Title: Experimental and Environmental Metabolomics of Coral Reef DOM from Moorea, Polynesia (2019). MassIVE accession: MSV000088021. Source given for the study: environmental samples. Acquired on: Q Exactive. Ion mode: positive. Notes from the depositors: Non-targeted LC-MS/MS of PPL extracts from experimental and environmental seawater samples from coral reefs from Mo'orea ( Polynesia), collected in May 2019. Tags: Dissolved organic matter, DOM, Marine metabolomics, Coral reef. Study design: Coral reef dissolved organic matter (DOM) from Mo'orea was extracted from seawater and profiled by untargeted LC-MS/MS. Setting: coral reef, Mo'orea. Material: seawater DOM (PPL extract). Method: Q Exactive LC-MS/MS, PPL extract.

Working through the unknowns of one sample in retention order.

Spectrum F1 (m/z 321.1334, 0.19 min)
133.101 -- 44 [C10H13+]
157.101 -- 41 [C12H13+]
159.117 -- 42 [C12H15+]
173.096 -- 46 [C12H13O+]
187.112 -- 50 [C13H15O+]
201.090 -- 36 [C13H13O2+]
201.127 -- 42 [C14H17O+]
215.107 -- 56 [C14H15O2+]
229.123 -- 62 [C15H17O2+]
243.138 -- 45 [C16H19O2+]
257.117 -- 51 [C16H17O3+]
257.154 -- 55
275.128 -- 70 [C16H19O4+]
275.164 -- 57
285.149 -- 52
303.124 -- 48
303.160 -- 100
321.135 -- 92 [C17H21O6+ precursor]
Likely formula C17H20O6 ([M+H]+, ion C17H21O6+). (p = 0.87)

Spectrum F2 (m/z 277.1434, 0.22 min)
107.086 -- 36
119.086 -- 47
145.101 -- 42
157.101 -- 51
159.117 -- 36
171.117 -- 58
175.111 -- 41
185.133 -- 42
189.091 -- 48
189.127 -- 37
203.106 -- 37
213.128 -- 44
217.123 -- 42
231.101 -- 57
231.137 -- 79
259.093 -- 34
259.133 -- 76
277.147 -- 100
Precursor loses H2O to 259.133, CH2O2 to 231.137, C2H6O to 231.101, CH2O2 + H2O to 213.128. Small ions: 171.117 C13H15+, 159.117 C12H15+, 157.101 C12H13+, 145.101 C11H13+, 119.086 C9H11+, 107.086 C8H11+.

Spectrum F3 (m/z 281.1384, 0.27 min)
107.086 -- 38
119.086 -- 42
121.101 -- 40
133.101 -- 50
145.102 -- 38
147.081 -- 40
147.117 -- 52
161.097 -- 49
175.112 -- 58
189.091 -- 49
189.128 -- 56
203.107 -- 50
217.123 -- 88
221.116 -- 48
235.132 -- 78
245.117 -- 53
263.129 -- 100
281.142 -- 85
Precursor loses H2O to 263.129, 2 H2O to 245.117, CH2O2 to 235.132, CH2O2 + H2O to 217.123. Small ions: 147.117 C11H15+, 145.102 C11H13+, 133.101 C10H13+, 121.101 C9H13+, 119.086 C9H11+, 107.086 C8H11+.

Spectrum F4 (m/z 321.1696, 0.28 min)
145.101 -- 37 [C11H13+]
157.101 -- 38 [C12H13+]
159.117 -- 39 [C12H15+]
173.096 -- 36 [C12H13O+]
187.112 -- 40 [C13H15O+]
201.127 -- 35 [C14H17O+]
215.107 -- 38 [C14H15O2+]
215.143 -- 34 [C15H19O+]
229.122 -- 52 [C15H17O2+]
243.139 -- 34 [C16H19O2+]
257.117 -- 44 [C16H17O3+]
257.154 -- 55 [C17H21O2+]
275.128 -- 57 [C16H19O4+]
275.164 -- 59 [C17H23O3+]
285.149 -- 42 [C18H21O3+]
303.123 -- 63
303.160 -- 77 [C18H23O4+]
321.171 -- 100 [C18H25O5+ precursor]
Likely formula C18H24O5 ([M+H]+, ion C18H25O5+). (p = 0.88)

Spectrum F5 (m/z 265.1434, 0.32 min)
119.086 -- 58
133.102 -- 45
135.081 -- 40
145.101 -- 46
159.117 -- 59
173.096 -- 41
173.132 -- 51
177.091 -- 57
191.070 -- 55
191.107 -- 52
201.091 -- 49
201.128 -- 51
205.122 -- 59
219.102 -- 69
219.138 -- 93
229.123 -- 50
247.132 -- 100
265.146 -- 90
Precursor loses H2O to 247.132, CH2O2 to 219.138, C2H6O to 219.102, C2H4O2 to 205.122. Small ions: 173.132 C13H17+, 159.117 C12H15+, 145.101 C11H13+, 135.081 C9H11O+, 133.102 C10H13+, 119.086 C9H11+.

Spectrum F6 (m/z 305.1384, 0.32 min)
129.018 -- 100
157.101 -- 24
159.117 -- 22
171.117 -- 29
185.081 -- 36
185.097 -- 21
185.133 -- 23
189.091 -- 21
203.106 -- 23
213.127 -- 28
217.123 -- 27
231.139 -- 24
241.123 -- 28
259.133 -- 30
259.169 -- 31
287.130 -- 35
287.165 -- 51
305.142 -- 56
Precursor loses CH2O2 to 259.133, CH2O2 + H2O to 241.123, C2H2O3 to 231.139. Small ions: 171.117 C13H15+, 159.117 C12H15+, 157.101 C12H13+, 129.018 C5H5O4+.

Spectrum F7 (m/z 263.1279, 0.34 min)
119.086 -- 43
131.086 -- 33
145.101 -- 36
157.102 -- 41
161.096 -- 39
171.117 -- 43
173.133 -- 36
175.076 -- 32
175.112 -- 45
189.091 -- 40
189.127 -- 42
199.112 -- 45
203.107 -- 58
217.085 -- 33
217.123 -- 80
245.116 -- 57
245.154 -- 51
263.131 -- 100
Precursor loses H2O to 245.116, CH2O2 to 217.123, C2H4O2 to 203.107, CH2O2 + H2O to 199.112. Small ions: 173.133 C13H17+, 171.117 C13H15+, 157.102 C12H13+, 145.101 C11H13+, 131.086 C10H11+, 119.086 C9H11+.

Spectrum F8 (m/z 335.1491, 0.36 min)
119.086 -- 38 [C9H11+]
159.116 -- 33 [C12H15+]
171.117 -- 34 [C13H15+]
187.112 -- 36 [C13H15O+]
201.127 -- 33 [C14H17O+]
211.112 -- 33 [C15H15O+]
215.107 -- 38 [C14H15O2+]
229.123 -- 41 [C15H17O2+]
243.138 -- 51 [C16H19O2+]
271.133 -- 59 [C17H19O3+]
275.128 -- 33 [C16H19O4+]
289.144 -- 71 [C17H21O4+]
299.128 -- 38 [C18H19O4+]
299.164 -- 34
316.909 -- 32
317.139 -- 83 [C18H21O5+]
317.175 -- 63
335.150 -- 100 [C18H23O6+ precursor]
Likely formula C18H22O6 ([M+H]+, ion C18H23O6+). (p = 0.73)

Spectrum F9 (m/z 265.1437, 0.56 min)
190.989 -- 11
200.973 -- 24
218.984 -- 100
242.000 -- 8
Ion formula C15H21O4+; adduct and structure open. This scan alone may not settle the call. Much of the strong signal is not assigned to this ion.

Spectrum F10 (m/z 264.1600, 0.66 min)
144.066 -- 2 [C6H10NO3+]
160.112 -- 1 [C11H14N+]
176.107 -- 1 [C11H14NO+]
190.087 -- 1 [C11H12NO2+]
190.123 -- 1 [C12H16NO+]
200.107 -- 1 [C13H14NO+]
202.123 -- 1 [C13H16NO+]
204.102 -- 1 [C12H14NO2+]
204.138 -- 1 [C13H18NO+]
218.118 -- 2 [C13H16NO2+]
218.152 -- 1
220.132 -- 1
228.103 -- 1
228.139 -- 1 [C15H18NO+]
246.112 -- 6
246.149 -- 2 [C15H20NO2+]
247.111 -- 1
264.160 -- 100 [C15H22NO3+ precursor]
Ion formula C15H22NO3+; adduct and structure open. (p = 0.95)

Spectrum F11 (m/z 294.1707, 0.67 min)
96.081 -- 1 [C6H10N+]
99.044 -- 1 [C5H7O2+]
194.118 -- 1 [C11H16NO2+]
208.134 -- 1 [C12H18NO2+]
230.118 -- 1 [C14H16NO2+]
230.155 -- 1 [C15H20NO+]
232.132 -- 1
234.113 -- 1 [C13H16NO3+]
234.149 -- 2 [C14H20NO2+]
248.127 -- 1
248.166 -- 1 [C15H22NO2+]
258.113 -- 1
262.128 -- 1
276.087 -- 1
276.124 -- 3
276.161 -- 2 [C16H22NO3+]
277.120 -- 1
294.171 -- 100 [C16H24NO4+ precursor]
Tentative composition C16H24NO4+. (p = 0.56)

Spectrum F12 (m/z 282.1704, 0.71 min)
84.081 -- 1 [C5H10N+]
139.039 -- 1 [C7H7O3+]
148.096 -- 1
178.086 -- 1 [C10H12NO2+]
194.118 -- 1 [C11H16NO2+]
208.134 -- 1 [C12H18NO2+]
218.118 -- 1 [C13H16NO2+]
220.133 -- 1 [C13H18NO2+]
222.149 -- 2 [C13H20NO2+]
236.128 -- 2 [C13H18NO3+]
236.165 -- 1 [C14H22NO2+]
246.112 -- 2
246.133 -- 2
264.088 -- 1
264.124 -- 5
264.161 -- 2
265.119 -- 1
282.171 -- 100 [C15H24NO4+ precursor]
Tentative composition C15H24NO4+. (p = 0.82)

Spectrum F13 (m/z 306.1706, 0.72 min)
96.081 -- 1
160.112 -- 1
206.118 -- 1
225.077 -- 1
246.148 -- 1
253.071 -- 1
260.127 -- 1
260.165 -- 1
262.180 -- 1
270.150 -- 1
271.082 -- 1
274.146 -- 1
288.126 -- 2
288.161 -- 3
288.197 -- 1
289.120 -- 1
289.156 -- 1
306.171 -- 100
Ion formula C17H24NO4+; adduct and structure open.

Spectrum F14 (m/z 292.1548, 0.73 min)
95.049 -- 1 [C6H7O+]
112.076 -- 1 [C6H10NO+]
204.103 -- 1 [C12H14NO2+]
218.118 -- 1 [C13H16NO2+]
230.154 -- 1 [C15H20NO+]
232.133 -- 1 [C14H18NO2+]
239.092 -- 1
246.112 -- 2
246.149 -- 2 [C15H20NO2+]
248.167 -- 1
257.066 -- 1
260.132 -- 1
264.123 -- 1 [C14H18NO4+]
274.109 -- 3
274.146 -- 3
274.182 -- 2
275.140 -- 1
292.156 -- 100 [C16H22NO4+ precursor]
Ion formula C16H22NO4+; adduct and structure open. This scan alone may not settle the call. (p = 0.95)

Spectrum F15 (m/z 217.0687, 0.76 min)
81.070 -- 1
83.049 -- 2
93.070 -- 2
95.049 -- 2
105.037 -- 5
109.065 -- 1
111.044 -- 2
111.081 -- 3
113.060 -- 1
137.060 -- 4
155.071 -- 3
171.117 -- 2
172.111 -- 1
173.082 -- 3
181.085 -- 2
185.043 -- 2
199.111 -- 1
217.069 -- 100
Likely formula C7H14O6 ([M+Na]+, ion C7H14NaO6+).
